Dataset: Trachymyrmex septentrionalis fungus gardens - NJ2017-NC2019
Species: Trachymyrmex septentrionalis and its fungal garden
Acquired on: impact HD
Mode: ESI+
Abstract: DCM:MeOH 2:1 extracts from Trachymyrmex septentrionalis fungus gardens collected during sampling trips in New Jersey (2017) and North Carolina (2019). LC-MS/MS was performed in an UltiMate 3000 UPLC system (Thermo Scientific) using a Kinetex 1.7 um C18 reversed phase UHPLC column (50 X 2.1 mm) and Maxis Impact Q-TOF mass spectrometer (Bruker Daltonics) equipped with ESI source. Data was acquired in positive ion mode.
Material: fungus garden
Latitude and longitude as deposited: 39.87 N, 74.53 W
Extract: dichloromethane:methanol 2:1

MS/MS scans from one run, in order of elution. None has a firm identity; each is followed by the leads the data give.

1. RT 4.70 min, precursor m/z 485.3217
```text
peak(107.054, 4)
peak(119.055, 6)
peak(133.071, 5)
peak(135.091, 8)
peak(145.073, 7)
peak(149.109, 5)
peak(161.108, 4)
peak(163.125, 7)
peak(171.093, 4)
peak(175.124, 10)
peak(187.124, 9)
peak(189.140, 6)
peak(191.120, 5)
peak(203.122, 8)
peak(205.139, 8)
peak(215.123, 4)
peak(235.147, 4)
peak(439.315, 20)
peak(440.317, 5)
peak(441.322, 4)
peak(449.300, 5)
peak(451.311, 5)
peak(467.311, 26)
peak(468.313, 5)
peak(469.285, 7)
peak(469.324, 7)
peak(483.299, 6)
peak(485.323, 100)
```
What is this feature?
Neutral losses: H2O to 467.311, 2 H2O to 449.300, CH2O2 to 439.315.

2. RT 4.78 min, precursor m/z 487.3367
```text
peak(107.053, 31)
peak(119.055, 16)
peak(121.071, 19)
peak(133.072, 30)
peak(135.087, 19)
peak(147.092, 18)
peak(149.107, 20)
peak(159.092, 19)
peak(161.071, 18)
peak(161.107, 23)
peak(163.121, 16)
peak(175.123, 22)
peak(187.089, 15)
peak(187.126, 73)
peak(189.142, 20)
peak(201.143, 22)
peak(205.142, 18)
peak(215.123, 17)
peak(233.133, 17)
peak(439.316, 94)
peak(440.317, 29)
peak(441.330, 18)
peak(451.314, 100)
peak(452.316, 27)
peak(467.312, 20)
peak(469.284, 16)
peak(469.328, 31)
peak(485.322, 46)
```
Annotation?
Neutral losses: 2 H2O to 451.314, CH2O2 to 441.330. Low-mass fragments fit 159.092 C10H11N2+, 147.092 C9H11N2+. Possible markers: 159.092 (tryptophan immonium).

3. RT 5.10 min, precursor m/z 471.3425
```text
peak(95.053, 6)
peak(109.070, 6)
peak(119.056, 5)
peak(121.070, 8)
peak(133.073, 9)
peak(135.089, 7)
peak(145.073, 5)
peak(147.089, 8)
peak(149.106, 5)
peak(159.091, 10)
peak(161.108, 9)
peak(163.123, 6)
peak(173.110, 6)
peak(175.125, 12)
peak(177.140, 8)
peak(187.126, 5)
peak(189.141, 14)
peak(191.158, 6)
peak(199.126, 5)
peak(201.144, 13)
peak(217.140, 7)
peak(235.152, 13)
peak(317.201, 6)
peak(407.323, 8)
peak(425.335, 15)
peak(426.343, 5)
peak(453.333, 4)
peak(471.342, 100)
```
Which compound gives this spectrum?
Neutral losses: CH2O2 to 425.335. Low-mass fragments fit 163.123 C10H15N2+.

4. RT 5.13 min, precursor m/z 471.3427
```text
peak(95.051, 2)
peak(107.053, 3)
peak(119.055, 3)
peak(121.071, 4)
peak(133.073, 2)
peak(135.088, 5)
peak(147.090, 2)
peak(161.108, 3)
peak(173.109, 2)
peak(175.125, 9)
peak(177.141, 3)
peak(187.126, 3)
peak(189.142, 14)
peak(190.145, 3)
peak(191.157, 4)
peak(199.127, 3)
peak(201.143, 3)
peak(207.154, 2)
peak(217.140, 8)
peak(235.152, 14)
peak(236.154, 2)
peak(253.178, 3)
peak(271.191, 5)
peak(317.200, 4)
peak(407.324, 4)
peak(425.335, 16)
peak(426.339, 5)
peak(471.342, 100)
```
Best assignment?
Low-mass fragments fit 161.108 C10H13N2+.

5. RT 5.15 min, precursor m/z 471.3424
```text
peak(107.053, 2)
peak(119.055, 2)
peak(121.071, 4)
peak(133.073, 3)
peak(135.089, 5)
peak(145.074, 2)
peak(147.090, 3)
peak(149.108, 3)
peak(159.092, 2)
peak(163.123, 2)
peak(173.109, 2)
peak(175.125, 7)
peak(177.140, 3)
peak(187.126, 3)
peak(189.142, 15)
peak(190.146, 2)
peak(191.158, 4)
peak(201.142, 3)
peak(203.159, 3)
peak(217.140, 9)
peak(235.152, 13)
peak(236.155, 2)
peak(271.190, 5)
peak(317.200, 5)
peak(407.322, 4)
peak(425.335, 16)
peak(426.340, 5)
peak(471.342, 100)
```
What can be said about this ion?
Neutral losses: CH2O2 to 425.335. Low-mass fragments fit 163.123 C10H15N2+, 159.092 C10H11N2+, 149.108 C9H13N2+.

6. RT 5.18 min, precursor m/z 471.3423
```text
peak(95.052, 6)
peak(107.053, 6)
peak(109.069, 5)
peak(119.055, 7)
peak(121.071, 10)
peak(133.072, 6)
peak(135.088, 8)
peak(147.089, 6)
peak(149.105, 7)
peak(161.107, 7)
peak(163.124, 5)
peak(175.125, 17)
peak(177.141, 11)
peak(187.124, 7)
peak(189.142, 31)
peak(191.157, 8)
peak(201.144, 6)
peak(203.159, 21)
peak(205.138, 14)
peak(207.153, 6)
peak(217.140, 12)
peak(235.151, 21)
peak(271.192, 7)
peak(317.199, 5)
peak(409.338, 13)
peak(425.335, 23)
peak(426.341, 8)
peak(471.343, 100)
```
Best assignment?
Neutral losses: CH2O2 to 425.335. Low-mass fragments fit 161.107 C10H13N2+.

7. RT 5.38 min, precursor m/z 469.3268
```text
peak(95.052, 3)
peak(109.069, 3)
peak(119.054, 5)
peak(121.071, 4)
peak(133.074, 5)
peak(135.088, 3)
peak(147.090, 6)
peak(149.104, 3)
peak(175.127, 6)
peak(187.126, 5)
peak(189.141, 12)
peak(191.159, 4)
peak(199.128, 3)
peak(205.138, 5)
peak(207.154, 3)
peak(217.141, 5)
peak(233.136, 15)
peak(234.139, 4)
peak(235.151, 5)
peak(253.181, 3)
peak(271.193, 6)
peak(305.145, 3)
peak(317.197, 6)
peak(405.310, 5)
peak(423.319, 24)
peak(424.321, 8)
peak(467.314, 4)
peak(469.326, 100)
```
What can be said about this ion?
Neutral losses: CH2O2 + H2O to 405.310.

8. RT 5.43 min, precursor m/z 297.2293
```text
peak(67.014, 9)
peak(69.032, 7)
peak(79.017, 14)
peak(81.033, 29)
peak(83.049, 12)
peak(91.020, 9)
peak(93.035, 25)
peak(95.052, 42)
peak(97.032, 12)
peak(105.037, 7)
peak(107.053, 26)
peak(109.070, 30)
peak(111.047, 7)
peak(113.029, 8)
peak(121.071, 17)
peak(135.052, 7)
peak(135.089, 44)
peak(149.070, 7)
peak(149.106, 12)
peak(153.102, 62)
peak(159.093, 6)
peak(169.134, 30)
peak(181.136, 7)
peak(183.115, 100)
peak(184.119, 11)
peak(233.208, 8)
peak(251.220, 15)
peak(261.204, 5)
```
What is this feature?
Low-mass fragments fit 83.049 C5H7O+, 81.033 C5H5O+, 79.017 C5H3O+.

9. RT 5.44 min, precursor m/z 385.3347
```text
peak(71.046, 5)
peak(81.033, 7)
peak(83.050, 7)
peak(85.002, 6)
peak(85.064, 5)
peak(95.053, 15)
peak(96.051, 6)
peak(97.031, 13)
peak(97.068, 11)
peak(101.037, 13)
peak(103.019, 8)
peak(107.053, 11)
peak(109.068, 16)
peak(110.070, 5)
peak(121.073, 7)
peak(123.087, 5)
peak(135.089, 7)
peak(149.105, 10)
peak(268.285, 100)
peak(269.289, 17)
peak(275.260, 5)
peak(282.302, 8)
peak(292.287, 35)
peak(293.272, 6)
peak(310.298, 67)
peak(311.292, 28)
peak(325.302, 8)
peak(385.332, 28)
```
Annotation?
Low-mass fragments fit 83.050 C5H7O+, 81.033 C5H5O+.

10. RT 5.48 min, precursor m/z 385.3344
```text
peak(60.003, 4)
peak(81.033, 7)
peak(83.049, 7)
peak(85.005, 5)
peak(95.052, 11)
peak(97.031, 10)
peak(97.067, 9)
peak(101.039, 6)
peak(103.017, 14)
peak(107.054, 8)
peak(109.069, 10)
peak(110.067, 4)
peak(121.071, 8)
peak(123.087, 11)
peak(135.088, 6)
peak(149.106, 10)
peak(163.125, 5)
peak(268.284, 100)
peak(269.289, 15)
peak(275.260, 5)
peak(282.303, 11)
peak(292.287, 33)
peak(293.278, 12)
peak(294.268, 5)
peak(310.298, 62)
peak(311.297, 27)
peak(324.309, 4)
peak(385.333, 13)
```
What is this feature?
Low-mass fragments fit 101.039 C8H5+, 83.049 C5H7O+, 81.033 C5H5O+.

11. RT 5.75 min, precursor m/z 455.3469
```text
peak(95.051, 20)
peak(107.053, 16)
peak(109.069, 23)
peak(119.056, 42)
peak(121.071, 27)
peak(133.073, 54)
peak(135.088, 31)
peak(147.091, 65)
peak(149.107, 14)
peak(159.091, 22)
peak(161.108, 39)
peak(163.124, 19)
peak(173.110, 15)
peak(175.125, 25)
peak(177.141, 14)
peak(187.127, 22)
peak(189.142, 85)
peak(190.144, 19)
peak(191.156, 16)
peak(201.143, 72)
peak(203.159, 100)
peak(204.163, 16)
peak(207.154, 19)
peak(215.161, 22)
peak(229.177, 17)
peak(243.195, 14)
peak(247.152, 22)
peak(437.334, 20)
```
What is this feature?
Neutral losses: H2O to 437.334. Low-mass fragments fit 161.108 C10H13N2+, 159.091 C10H11N2+, 149.107 C9H13N2+. Possible markers: 159.091 (tryptophan immonium).

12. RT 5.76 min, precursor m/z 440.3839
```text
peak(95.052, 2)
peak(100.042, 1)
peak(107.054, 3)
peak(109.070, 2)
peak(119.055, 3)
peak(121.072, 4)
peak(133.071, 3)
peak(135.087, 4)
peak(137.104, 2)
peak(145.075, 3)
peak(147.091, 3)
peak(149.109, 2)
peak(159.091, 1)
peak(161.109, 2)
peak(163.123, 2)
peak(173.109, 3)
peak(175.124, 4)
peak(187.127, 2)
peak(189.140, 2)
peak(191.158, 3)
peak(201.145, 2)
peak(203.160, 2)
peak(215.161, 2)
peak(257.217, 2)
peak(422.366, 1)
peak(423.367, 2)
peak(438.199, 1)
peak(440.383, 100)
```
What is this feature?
Low-mass fragments fit 163.123 C10H15N2+, 159.091 C10H11N2+. Possible markers: 159.091 (tryptophan immonium).

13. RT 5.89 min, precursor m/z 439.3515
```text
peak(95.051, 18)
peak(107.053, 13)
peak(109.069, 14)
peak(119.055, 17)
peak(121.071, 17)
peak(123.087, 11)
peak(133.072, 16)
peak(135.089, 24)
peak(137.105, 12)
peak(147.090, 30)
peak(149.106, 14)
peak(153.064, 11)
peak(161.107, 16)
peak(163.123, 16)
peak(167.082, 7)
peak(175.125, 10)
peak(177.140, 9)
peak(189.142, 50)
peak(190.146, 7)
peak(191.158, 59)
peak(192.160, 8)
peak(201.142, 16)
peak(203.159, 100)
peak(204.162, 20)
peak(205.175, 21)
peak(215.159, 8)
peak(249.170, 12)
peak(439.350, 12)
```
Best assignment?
Low-mass fragments fit 167.082 C8H11N2O2+, 163.123 C10H15N2+, 161.107 C10H13N2+.

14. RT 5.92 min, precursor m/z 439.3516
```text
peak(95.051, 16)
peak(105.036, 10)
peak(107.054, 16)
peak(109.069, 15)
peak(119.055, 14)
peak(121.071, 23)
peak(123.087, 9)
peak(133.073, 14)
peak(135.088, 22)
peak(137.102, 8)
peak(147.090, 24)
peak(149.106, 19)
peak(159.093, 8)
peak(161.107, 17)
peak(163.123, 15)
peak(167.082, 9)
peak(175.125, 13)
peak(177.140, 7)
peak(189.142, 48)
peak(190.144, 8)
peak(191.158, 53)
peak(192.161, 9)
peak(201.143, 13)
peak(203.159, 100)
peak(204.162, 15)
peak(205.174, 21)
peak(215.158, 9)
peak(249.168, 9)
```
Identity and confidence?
Low-mass fragments fit 163.123 C10H15N2+, 161.107 C10H13N2+.

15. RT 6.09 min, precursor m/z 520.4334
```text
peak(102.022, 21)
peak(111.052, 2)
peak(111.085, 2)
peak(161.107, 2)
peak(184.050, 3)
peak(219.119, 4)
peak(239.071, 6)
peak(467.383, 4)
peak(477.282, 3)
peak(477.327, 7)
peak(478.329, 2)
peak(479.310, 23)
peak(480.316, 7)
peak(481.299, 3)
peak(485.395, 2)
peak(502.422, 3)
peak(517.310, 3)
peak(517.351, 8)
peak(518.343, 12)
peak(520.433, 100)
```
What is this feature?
Neutral losses: H2O to 502.422, H2O + NH3 to 485.395. Low-mass fragments fit 161.107 C10H13N2+.
